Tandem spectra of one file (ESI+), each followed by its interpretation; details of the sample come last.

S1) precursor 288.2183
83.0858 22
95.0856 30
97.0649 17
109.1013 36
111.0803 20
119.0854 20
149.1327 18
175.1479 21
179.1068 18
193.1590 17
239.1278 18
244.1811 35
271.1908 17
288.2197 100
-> Ion formula probably C16H26N5+. Another ion of the same compound would help confirm this. RT 468 s.

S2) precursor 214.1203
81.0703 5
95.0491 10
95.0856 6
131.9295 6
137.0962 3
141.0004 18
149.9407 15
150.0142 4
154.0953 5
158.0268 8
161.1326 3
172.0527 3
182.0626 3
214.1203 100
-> Composition C12H17NNaO+; not identified further. Another ion of the same compound would help confirm this. RT 470 s.

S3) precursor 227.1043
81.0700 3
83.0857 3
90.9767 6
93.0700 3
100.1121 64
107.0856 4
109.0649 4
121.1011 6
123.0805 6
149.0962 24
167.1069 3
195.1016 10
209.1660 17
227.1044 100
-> Composition C13H16NaO2+; not identified further. Another ion of the same compound would help confirm this. RT 472 s.

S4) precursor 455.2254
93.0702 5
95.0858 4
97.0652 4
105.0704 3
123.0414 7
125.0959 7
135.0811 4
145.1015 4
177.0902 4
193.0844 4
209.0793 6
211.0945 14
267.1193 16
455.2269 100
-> Ion formula probably C21H36NaO9+. Confidence 0.56. RT 473 s.

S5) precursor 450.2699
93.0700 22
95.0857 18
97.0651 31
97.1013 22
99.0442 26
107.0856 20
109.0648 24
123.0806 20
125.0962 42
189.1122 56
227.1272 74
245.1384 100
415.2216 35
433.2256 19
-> Ion formula probably C21H40NO9+. Confidence 0.57. RT 473 s.

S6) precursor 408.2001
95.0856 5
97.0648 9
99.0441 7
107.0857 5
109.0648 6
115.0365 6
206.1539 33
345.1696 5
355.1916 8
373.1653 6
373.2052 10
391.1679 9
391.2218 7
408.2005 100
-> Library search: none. No confident formula. Low-mass fragments fit 109.0648 C7H9O+, 107.0857 C8H11+, 99.0441 C5H7O2+, 97.0648 C6H9O+, 95.0856 C7H11+. RT 479 s.

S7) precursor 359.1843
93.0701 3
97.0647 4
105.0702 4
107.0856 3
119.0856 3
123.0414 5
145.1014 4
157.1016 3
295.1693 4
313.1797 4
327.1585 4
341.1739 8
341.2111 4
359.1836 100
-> Assigned ions: 313.1797 C20H25O3+, 97.0647 C6H9O+. Composition C21H27O5+; not identified further. Confidence 1.00. RT 481 s.

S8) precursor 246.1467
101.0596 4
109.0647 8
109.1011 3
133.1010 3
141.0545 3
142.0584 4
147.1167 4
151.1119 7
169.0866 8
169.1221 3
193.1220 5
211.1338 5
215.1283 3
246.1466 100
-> Assigned ions: 151.1119 C10H15O+, 109.0647 C7H9O+. Ion formula probably C13H21NNaO2+. Confidence 0.75. RT 482 s.

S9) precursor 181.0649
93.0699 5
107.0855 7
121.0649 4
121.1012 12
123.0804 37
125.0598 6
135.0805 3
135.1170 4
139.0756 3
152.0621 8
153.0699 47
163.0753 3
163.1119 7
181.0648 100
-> Ion formula probably C13H9O+. RT 483 s.

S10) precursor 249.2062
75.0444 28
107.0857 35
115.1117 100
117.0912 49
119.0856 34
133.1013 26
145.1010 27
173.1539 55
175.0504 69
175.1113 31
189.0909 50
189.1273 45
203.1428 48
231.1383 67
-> Assigned ions: 173.1539 C10H21O2+, 119.0856 C9H11+, 117.0912 C6H13O2+, 115.1117 C7H15O+, 107.0857 C8H11+, 75.0444 C3H7O2+. Ion formula probably C13H29O4+. RT 485 s.

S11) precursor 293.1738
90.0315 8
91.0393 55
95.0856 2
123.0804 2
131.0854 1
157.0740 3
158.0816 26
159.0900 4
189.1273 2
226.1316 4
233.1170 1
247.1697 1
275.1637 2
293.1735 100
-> Ion formula probably C17H25O4+. This scan alone may not settle the call. Confidence 0.78. RT 486 s.

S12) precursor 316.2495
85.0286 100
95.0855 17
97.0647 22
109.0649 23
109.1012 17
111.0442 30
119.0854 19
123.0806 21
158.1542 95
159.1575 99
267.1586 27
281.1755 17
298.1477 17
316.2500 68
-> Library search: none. No confident formula. Low-mass fragments fit 158.1542 C9H20NO+, 111.0442 C6H7O2+, 109.1012 C8H13+, 109.0649 C7H9O+, 97.0647 C6H9O+, 95.0855 C7H11+, 85.0286 C4H5O2+. RT 486 s.

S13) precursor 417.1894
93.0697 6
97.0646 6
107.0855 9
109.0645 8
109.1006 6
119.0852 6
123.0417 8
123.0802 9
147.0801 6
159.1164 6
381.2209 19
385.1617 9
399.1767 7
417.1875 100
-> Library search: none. No confident formula. Low-mass fragments fit 147.0801 C10H11O+, 119.0852 C9H11+, 109.0645 C7H9O+, 107.0855 C8H11+, 97.0646 C6H9O+, 93.0697 C7H9+. RT 487 s.

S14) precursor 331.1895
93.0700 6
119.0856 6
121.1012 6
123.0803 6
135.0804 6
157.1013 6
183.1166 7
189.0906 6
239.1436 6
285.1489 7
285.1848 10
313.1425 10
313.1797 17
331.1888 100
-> Ion formula probably C20H27O4+. This scan alone may not settle the call. Confidence 0.87. RT 488 s.

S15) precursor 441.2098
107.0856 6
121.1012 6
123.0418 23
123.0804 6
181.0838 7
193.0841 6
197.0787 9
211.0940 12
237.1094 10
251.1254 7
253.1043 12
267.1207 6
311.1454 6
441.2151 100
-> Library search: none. Ranked ion formulas (unconfirmed): C20H34NaO9+, score 0.13. Low-mass fragments fit 121.1012 C9H13+, 107.0856 C8H11+. RT 489 s.

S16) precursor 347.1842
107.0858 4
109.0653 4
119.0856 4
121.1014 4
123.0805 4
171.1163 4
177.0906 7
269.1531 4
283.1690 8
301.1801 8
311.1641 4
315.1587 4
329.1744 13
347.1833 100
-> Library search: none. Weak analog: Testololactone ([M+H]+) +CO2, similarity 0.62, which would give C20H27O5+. No confident formula. Neutral losses: H2O to 329.1744, CH4O to 315.1587, 2 H2O to 311.1641, CH2O2 + H2O to 283.1690. Low-mass fragments fit 121.1014 C9H13+, 119.0856 C9H11+, 109.0653 C7H9O+, 107.0858 C8H11+. RT 489 s.

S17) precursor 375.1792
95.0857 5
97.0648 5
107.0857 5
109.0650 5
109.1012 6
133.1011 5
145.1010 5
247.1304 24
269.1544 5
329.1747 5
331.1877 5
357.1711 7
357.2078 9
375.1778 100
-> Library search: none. No confident formula. Neutral losses: CH2O2 to 329.1747. Low-mass fragments fit 145.1010 C11H13+, 133.1011 C10H13+, 109.1012 C8H13+, 109.0650 C7H9O+, 107.0857 C8H11+, 97.0648 C6H9O+, 95.0857 C7H11+. RT 490 s.

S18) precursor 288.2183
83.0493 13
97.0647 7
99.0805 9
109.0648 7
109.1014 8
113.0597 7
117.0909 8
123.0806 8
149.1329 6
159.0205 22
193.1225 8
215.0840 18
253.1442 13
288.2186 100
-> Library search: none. No confident formula. Low-mass fragments fit 117.0909 C6H13O2+, 113.0597 C6H9O2+, 109.1014 C8H13+, 99.0805 C6H11O+, 97.0647 C6H9O+, 83.0493 C5H7O+. RT 490 s.

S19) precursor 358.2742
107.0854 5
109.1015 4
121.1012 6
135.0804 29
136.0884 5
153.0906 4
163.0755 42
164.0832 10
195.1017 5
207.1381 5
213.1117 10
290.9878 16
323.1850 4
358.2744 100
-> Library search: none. No confident formula. Low-mass fragments fit 135.0804 C9H11O+, 121.1012 C9H13+, 109.1015 C8H13+, 107.0854 C8H11+. RT 491 s.

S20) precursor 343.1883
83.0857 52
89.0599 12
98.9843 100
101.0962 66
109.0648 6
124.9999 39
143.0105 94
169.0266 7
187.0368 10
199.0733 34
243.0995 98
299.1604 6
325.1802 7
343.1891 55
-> Tentatively bis(2-butoxyethyl) 2-hydroxyethyl phosphate, CCCCOCCOP(=O)(OCCO)OCCOCCCC (C14H31O7P, [M+H]+). Class: Organic phosphoric acids and derivatives. Confidence 0.62. RT 492 s.
Structure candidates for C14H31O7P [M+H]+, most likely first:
  bis(2-butoxyethyl) 2-hydroxyethyl phosphate, CCCCOCCOP(=O)(OCCO)OCCOCCCC (62%)
  CCCCOCCOCCOP(=O)(O)OCCOCCCC (in silico) (5%)
  other (33%)

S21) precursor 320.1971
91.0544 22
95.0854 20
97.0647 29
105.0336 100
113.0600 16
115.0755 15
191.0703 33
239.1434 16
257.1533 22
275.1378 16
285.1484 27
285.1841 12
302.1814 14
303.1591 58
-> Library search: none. No confident formula. Low-mass fragments fit 115.0755 C6H11O2+, 113.0600 C6H9O2+, 97.0647 C6H9O+, 95.0854 C7H11+, 91.0544 C7H7+. Commonly read as 91.0544 (benzyl or tropylium), though other structures fit. RT 493 s.

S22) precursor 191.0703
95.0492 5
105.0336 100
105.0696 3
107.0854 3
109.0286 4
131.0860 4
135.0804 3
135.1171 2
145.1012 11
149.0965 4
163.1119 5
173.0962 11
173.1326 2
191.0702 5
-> Ion formula probably C11H11O3+. Confidence 0.72. RT 495 s.

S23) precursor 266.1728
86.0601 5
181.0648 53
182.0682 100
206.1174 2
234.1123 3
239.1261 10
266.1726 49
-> Composition C13H25NNaO3+; not identified further. Another ion of the same compound would help confirm this. Some main peaks are unassigned, so the spectrum may be mixed. RT 498 s.

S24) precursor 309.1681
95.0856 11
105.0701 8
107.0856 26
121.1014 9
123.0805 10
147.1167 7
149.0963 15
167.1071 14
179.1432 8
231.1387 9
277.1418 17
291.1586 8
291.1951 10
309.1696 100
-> Ion formula probably C17H25O5+. Confidence 0.60. RT 499 s.

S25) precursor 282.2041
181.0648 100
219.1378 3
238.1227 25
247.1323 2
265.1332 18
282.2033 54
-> Composition C14H29NNaO3+; not identified further. Another ion of the same compound would help confirm this. Some main peaks are unassigned, so the spectrum may be mixed. RT 500 s.

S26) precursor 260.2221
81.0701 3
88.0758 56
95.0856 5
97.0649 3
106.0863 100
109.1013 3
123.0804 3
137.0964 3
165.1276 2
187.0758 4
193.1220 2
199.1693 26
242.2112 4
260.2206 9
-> [M+H]+ of C14H29NO3, probably N,N-bis(2-hydroxyethyl)decanamide, CCCCCCCCCC(=O)N(CCO)CCO. Class: Fatty Acyls. Confidence 0.76. RT 501 s.
Structure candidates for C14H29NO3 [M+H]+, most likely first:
  N,N-bis(2-hydroxyethyl)decanamide, CCCCCCCCCC(=O)N(CCO)CCO (76%)
  other (24%)

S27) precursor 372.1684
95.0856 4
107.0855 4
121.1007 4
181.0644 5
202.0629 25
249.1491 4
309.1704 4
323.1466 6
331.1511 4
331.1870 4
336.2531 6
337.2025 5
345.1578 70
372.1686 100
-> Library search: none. No confident formula. Neutral losses: HCN to 345.1578. Low-mass fragments fit 107.0855 C8H11+, 95.0856 C7H11+. RT 501 s.

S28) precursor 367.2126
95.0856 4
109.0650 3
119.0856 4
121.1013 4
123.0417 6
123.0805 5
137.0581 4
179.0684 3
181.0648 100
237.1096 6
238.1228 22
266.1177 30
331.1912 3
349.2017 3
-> Ion formula probably C20H31O6+. Another ion of the same compound would help confirm this. Confidence 0.86. RT 501 s.

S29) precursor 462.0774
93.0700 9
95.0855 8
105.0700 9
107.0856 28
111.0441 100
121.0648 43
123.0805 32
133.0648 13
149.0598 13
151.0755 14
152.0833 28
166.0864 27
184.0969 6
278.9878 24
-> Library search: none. Ranked ion formulas (unconfirmed): C15H22NNaO12P+, score 0.22. Low-mass fragments fit 166.0864 C9H12NO2+, 151.0755 C9H11O2+, 121.0648 C8H9O+, 111.0441 C6H7O2+, 107.0856 C8H11+, 105.0700 C8H9+, 95.0855 C7H11+, 93.0700 C7H9+. RT 502 s.

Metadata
Source given for the study: environmental samples
Instrument: Q Exactive
Study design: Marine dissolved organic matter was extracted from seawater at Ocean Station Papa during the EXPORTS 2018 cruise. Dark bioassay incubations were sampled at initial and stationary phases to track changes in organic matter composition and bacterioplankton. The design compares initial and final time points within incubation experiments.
Sample: time: initial; setting: dark incubation experiment; material: seawater dissolved organic matter extract; extract: PPL solid-phase extraction, methanol eluate
Data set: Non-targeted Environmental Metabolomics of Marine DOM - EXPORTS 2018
